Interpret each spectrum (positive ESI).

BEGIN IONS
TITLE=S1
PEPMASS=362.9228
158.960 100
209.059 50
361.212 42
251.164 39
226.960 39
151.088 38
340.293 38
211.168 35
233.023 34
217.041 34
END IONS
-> Likely inorganic or metal-containing ion. A better scan would help confirm this. Confidence 0.71. RT 9.5 min.

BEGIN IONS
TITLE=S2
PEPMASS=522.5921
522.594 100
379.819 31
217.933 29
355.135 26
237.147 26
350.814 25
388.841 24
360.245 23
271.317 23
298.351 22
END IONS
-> Tentative composition C36H76N+. A better scan would help confirm this. Much of the strong signal is not assigned to this ion. RT 8.9 min.

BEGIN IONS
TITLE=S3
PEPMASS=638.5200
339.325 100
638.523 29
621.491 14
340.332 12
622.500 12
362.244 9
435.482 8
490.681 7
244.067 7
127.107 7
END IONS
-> Precursor loses NH3 to 621.491. Ranked ion formulas (unconfirmed): C34H72NO9+ 0.45. RT 9.0 min.

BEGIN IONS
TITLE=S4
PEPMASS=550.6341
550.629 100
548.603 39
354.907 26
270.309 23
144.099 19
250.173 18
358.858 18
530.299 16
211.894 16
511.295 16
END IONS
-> Tentative composition C38H80N+. A better scan would help confirm this. Much of the strong signal is not assigned to this ion. RT 9.1 min.

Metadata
Sample origin: Homo sapiens
Instrument: maXis
Study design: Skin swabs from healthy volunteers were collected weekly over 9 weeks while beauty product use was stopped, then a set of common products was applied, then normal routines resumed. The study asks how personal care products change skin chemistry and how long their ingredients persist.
Time: week 1.5
Clinical group: healthy
Method: C18 positive ESI, maXis Q-TOF
Material: skin swab, Face
Treatment: no beauty products
Study: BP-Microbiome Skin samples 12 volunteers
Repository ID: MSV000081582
